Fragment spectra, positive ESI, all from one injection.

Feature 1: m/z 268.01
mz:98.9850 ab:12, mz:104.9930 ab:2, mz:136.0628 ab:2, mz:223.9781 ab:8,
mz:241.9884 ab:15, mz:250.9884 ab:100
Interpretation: Reads as inorganic or metal-containing ion. Retention time: 254 s.

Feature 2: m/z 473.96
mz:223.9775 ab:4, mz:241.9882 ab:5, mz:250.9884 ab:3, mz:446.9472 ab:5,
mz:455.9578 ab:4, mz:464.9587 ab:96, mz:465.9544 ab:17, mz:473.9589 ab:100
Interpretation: Reads as inorganic or metal-containing ion. Retention time: 258 s.

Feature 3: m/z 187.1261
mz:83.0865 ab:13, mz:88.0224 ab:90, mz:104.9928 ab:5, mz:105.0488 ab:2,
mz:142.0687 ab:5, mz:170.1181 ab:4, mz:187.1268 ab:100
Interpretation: No annotation. Retention time: 251 s.

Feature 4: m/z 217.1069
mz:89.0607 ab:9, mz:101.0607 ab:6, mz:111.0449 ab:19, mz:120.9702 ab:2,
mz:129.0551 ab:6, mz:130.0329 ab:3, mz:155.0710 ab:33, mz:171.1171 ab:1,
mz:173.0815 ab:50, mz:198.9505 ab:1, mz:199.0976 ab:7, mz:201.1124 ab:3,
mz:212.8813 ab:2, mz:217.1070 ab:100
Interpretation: Fragments with one fitting formula: 155.0710 C8H11O3+, 129.0551 C6H9O3+, 111.0449 C6H7O2+, 101.0607 C5H9O2+, 89.0607 C4H9O2+. Retention time: 258 s.

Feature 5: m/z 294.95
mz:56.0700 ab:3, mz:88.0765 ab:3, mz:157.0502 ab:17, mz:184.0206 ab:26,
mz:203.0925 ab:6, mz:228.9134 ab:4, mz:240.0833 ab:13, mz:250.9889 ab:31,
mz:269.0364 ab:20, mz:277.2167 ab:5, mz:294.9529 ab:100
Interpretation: Fragments with one fitting formula: 88.0765 C4H10NO+. Retention time: 257 s.

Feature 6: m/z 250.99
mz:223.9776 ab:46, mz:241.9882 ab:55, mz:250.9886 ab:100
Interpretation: Reads as inorganic or metal-containing ion. Retention time: 258 s.

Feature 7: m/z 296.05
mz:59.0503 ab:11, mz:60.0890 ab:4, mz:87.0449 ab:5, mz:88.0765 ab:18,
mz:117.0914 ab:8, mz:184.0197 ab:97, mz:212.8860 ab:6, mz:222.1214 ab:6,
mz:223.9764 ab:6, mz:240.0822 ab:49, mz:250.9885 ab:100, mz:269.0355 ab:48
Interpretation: Fragments with one fitting formula: 88.0765 C4H10NO+. Retention time: 253 s.

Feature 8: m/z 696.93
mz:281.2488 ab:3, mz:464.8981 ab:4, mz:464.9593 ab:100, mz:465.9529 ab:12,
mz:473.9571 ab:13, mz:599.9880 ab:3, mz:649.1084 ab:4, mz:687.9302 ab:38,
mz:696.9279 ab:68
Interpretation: Reads as inorganic or metal-containing ion. Retention time: 252 s.

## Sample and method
MS platform: Q Exactive
Preparation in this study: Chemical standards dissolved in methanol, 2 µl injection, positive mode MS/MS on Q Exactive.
Run details: run type: standard; material: chemical standards of root exudate compounds; method: positive mode MS/MS, Q Exactive, 2 µl injection; extract: methanol
Data set: Library of exudate compounds
Accession: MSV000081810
